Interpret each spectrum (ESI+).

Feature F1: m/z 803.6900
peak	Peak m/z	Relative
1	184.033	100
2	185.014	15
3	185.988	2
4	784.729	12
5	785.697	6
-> Best ion formula, uncertain: C46H94N2O6P+. The selected precursor is its M+2 isotope peak. Elutes at 1429 s.

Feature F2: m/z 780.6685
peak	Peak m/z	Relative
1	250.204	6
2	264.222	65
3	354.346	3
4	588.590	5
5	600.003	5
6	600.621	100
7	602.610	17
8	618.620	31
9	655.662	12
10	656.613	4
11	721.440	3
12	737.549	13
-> Likely the lipid HexCer 41:1;O2 (C47H91NO8, [M+H-H2O]+). Estimated probability 0.75. Elutes at 1434 s.
Annotated peaks: 618.620 C41H80NO2+

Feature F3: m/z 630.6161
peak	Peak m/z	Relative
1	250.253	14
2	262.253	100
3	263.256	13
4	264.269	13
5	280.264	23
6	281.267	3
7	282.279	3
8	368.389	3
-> Tentatively the lipid Cer 42:2;O2 (C42H81NO3, [M+H-H2O]+). Estimated probability 0.65. Elutes at 1465 s.
Annotated peaks: 250.253 C17H32N+; 262.253 C18H32N+; 264.269 C18H34N+; 280.264 C18H34NO+

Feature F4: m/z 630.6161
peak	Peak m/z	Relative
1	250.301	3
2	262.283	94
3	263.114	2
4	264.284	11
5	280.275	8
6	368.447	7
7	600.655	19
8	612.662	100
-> Composition C42H80NO2+; not identified further. A better scan would help confirm this. Much of the strong signal is not assigned to this ion. Elutes at 1466 s.

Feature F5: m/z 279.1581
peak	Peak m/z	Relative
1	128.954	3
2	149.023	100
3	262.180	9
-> C16H23O4+; most likely C16H22O4 as [M+H]+. No structure assigned. Estimated probability 0.98. Elutes at 1470 s.
Annotated peaks: 149.023 C8H5O3+
Structure candidates for C16H22O4 [M+H]+, most likely first: Dibutyl phthalate, CCCCOC(=O)c1ccccc1C(=O)OCCCC, p=0.30; Diisobutyl phthalate, CC(C)COC(=O)c1ccccc1C(=O)OCC(C)C, p=0.11; MEHP, CCCCC(CC)COC(=O)c1ccccc1C(=O)O, p=0.07; Octyl hydrogen phthalate, CCCCCCCCOC(=O)c1ccccc1C(=O)O, p=0.05; none of these, p=0.47

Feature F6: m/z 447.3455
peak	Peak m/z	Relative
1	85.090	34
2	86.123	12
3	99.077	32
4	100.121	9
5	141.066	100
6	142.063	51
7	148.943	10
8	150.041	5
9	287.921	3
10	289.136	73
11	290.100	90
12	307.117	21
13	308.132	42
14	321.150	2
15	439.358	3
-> Best ion formula, uncertain: C28H47O4+. A better scan would help confirm this. Much of the strong signal is not assigned to this ion. Elutes at 1477 s.

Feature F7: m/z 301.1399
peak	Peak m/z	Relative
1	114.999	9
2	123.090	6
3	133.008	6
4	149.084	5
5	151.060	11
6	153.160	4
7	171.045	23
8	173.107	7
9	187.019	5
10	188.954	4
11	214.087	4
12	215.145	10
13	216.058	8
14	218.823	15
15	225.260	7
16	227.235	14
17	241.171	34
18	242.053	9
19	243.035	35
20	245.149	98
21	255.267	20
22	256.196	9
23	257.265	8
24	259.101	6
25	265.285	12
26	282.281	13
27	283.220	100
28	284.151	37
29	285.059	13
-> Best ion formula, uncertain: C16H22NaO4+. A better scan would help confirm this. Elutes at 1481 s.

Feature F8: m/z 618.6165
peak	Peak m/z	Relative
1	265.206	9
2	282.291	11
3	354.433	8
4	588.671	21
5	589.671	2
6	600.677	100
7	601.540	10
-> Best ion formula, uncertain: C41H80NO2+. A better scan would help confirm this. Much of the strong signal is not assigned to this ion. Elutes at 1483 s.

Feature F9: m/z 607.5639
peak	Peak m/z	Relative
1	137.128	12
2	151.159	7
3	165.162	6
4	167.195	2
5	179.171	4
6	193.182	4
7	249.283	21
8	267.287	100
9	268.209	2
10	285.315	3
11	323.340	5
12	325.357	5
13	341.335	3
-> Composition C39H75O4+; not identified further. A better scan would help confirm this. Elutes at 1492 s.

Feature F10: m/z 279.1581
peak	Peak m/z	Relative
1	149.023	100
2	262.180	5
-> C16H23O4+; most likely C16H22O4 as [M+H]+. No structure assigned. Class: Benzene and substituted derivatives. Estimated probability 0.98. Elutes at 1493 s.
Annotated peaks: 149.023 C8H5O3+
Structure candidates for C16H22O4 [M+H]+, most likely first: Dibutyl phthalate, CCCCOC(=O)c1ccccc1C(=O)OCCCC, p=0.30; Diisobutyl phthalate, CC(C)COC(=O)c1ccccc1C(=O)OCC(C)C, p=0.11; MEHP, CCCCC(CC)COC(=O)c1ccccc1C(=O)O, p=0.07; Octyl hydrogen phthalate, CCCCCCCCOC(=O)c1ccccc1C(=O)O, p=0.05; none of these, p=0.47

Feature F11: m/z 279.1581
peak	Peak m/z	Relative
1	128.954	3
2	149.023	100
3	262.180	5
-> C16H23O4+; most likely C16H22O4 as [M+H]+. No structure assigned. Estimated probability 0.98. Elutes at 1502 s.
Annotated peaks: 149.023 C8H5O3+
Structure candidates for C16H22O4 [M+H]+, most likely first: Dibutyl phthalate, CCCCOC(=O)c1ccccc1C(=O)OCCCC, p=0.30; Diisobutyl phthalate, CC(C)COC(=O)c1ccccc1C(=O)OCC(C)C, p=0.11; MEHP, CCCCC(CC)COC(=O)c1ccccc1C(=O)O, p=0.07; Octyl hydrogen phthalate, CCCCCCCCOC(=O)c1ccccc1C(=O)O, p=0.05; none of these, p=0.47

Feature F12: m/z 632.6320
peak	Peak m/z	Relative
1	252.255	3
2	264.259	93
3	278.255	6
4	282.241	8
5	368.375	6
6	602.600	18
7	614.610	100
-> Best ion formula, uncertain: C42H82NO2+. A better scan would help confirm this. Much of the strong signal is not assigned to this ion. Elutes at 1504 s.

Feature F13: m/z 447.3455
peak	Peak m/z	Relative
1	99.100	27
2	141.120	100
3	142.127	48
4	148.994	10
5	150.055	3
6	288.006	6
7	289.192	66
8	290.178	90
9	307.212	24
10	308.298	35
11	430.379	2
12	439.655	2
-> Best ion formula, uncertain: C28H47O4+. A better scan would help confirm this. Much of the strong signal is not assigned to this ion. Elutes at 1508 s.

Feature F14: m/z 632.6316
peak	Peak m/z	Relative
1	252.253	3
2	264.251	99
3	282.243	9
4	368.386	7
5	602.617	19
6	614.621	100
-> Composition C42H82NO2+; not identified further. A better scan would help confirm this. Elutes at 1511 s.

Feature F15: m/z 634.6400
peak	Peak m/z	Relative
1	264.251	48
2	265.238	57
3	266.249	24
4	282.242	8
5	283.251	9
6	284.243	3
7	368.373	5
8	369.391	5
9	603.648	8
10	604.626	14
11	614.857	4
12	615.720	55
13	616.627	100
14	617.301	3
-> Best ion formula, uncertain: C42H82NO2+. The selected precursor is its M+2 isotope peak. Elutes at 1512 s.

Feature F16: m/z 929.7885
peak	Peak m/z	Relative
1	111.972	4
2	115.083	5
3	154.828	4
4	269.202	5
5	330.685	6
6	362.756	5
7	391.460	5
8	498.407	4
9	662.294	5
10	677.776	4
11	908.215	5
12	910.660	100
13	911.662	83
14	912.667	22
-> Best ion formula, uncertain: C57H105N2O7+. This ion alone may not settle the call. Elutes at 1521 s.

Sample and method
Source: Homo sapiens
MS platform: LTQ Velos ETD
Study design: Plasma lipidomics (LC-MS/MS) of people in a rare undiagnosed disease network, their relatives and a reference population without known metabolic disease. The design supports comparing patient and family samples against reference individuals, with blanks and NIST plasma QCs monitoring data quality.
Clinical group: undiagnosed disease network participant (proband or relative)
Method: LC-MS/MS lipidomics positive mode
Material: blood plasma
Study: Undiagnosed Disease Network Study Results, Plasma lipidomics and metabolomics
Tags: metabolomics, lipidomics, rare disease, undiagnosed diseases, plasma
